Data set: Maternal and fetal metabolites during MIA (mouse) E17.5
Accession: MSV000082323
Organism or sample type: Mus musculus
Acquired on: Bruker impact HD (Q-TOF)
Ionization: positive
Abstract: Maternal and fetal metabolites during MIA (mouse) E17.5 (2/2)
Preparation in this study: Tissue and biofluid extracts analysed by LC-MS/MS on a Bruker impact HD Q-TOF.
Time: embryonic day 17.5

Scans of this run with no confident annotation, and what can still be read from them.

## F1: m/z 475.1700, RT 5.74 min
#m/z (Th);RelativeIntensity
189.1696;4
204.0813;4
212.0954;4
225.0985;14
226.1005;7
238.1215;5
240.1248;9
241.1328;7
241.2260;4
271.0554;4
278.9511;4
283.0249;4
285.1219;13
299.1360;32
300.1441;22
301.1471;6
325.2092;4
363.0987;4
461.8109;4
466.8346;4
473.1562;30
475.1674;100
Neutral losses: C6H8O6 to 299.1360.

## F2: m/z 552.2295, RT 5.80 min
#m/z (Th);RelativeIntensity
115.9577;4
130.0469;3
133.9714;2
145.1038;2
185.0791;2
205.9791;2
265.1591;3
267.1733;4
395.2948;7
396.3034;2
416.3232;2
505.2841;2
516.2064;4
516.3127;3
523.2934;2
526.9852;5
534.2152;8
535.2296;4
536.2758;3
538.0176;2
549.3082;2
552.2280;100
Neutral losses: H2O to 534.2152, 2 H2O to 516.2064.

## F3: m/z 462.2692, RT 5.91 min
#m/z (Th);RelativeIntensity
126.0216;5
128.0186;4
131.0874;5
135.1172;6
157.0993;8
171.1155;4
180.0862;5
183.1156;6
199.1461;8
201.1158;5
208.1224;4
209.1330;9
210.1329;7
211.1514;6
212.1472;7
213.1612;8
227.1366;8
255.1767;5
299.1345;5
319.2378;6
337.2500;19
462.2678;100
Ion formula probably C26H40NO4S+. This scan alone may not settle the call.
Peaks: m/z 126.0216 C2H8NO3S+; m/z 131.0874 C7H15S+; m/z 157.0993 C12H13+; m/z 171.1155 C13H15+; m/z 183.1156 C14H15+; m/z 199.1461 C15H19+; m/z 208.1224 C16H16+•; m/z 211.1514 C13H23S+; m/z 213.1612 C16H21+; m/z 255.1767 C15H27OS+; m/z 337.2500 C24H33O+; m/z 462.2678 precursor

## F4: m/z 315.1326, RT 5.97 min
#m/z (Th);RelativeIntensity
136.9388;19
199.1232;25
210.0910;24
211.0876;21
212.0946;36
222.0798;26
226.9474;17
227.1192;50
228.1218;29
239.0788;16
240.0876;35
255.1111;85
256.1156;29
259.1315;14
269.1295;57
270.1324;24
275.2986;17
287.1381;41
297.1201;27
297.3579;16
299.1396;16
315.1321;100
Ion formula C17H19N2O4+; adduct and structure open.

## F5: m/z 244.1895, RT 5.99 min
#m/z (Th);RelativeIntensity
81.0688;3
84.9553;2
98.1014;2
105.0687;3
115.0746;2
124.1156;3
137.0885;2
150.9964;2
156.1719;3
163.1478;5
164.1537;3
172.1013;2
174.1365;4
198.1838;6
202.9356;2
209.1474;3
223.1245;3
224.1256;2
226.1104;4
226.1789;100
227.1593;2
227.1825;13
Ion C13H26NO3+, likely [M+H]+ of C13H25NO3; structure open. This scan alone may not settle the call.
Peaks: m/z 163.1478 C12H19+; m/z 198.1838 C12H24NO+; m/z 226.1789 C13H24NO2+

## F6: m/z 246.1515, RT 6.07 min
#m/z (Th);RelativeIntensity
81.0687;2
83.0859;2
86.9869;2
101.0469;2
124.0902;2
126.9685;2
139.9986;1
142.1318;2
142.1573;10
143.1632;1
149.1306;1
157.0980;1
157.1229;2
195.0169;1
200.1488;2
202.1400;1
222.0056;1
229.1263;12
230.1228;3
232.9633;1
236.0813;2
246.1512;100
Ion formula C12H24NO2S+; adduct and structure open. This scan alone may not settle the call.

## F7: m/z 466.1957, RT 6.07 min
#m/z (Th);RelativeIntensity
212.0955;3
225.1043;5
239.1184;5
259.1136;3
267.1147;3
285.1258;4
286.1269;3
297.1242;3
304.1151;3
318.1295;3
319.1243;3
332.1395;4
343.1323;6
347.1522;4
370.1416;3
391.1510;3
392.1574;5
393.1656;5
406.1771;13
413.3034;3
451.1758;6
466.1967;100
Ion formula probably C25H28N3O6+.

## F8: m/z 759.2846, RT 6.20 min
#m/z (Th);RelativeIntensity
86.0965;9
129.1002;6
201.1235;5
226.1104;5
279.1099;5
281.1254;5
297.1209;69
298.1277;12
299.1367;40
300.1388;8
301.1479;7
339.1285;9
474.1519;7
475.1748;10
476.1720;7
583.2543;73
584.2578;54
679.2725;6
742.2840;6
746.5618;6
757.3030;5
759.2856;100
Fragments with one fitting formula: 86.0965 C5H12N+. Formula candidates: C42H44N2NaO10+, score 0.29.

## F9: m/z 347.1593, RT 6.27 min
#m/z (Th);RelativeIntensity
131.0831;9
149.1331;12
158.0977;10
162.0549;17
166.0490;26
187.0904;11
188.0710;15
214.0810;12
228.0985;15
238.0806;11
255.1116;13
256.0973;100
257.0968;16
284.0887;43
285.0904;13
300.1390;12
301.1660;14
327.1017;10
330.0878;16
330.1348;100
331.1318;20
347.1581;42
Ion formula C18H23N2O5+; adduct and structure open.

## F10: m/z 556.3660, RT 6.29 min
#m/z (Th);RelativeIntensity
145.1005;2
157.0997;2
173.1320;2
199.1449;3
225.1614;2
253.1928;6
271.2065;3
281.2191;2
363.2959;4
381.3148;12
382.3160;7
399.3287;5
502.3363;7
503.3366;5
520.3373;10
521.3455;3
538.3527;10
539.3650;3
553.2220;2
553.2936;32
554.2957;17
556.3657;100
Ion formula probably C30H54NO6S+.

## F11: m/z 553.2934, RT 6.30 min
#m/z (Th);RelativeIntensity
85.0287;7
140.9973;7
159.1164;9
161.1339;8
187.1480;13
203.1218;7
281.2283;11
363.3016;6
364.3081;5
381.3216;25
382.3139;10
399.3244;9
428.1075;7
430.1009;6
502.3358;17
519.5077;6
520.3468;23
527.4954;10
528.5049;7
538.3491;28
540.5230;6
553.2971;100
Fragments with one fitting formula: 159.1164 C12H15+, 85.0287 C4H5O2+.

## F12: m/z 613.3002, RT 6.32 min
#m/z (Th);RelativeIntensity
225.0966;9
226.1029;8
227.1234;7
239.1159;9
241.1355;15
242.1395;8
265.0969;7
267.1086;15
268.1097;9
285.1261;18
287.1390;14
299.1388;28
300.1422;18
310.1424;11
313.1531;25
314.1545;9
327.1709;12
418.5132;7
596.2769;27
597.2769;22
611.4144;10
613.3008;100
Ion C35H41N4O6+, likely [M+H]+ of C35H40N4O6; structure open.
Peaks: m/z 225.0966 C9H13N4O3+; m/z 226.1029 C6H16N3O6+; m/z 227.1234 C7H19N2O6+; m/z 239.1159 C15H15N2O+; m/z 242.1395 C15H18N2O+•; m/z 265.0969 C16H13N2O2+; m/z 268.1097 C20H14N+; m/z 285.1261 C21H17O+; m/z 287.1390 C16H19N2O3+; m/z 299.1388 C17H19N2O3+; m/z 300.1422 C14H22NO6+; m/z 310.1424 C19H20NO3+; m/z 313.1531 C18H21N2O3+; m/z 597.2769 C35H39N3O6+•; m/z 613.3008 precursor
Chance of each structure for C35H40N4O6 [M+H]+: 29% C=CC1=C(C)C(=Cc2[nH]c(Cc3[nH]c(C=C4NC(=O)C(C)=C4C=C)c(C)c3CCC(=O)OC)c(CCC(=O)OC)c2C)NC1=O; 22% C=CC1=C(C)C(=C(C)c2[nH]c(C(C)c3[nH]c(C=C4NC(=O)C(C)=C4C=C)c(C)c3CCC(=O)O)c(CCC(=O)O)c2C)NC1=O; 4% C=CC1=C(CCC)C(C=c2[nH]c(=Cc3[nH]c(C=C4NC(=O)C(C)C4=CC)c(C)c3CCC(=O)O)c(CCC(=O)O)c2C)=NC1=O; 45% something else

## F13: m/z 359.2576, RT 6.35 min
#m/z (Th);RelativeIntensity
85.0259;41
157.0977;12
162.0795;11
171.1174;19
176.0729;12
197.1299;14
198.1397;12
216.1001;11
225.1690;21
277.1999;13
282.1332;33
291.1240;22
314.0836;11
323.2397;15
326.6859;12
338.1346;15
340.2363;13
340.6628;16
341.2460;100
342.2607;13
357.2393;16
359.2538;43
Ion formula probably C23H35O3+. Much of the strong signal is not assigned to this ion.

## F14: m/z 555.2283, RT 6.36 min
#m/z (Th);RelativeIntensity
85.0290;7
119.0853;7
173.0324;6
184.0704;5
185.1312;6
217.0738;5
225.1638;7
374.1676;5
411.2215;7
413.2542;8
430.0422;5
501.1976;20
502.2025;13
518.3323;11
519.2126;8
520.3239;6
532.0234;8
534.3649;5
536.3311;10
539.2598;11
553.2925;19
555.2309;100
Fragments with one fitting formula: 119.0853 C9H11+.

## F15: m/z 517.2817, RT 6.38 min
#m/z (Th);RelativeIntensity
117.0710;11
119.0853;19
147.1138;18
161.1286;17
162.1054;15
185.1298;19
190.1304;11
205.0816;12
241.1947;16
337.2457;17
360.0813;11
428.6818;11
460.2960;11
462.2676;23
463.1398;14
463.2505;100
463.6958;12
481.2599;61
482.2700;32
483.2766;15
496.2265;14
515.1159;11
Ion formula probably C26H45O8S+.
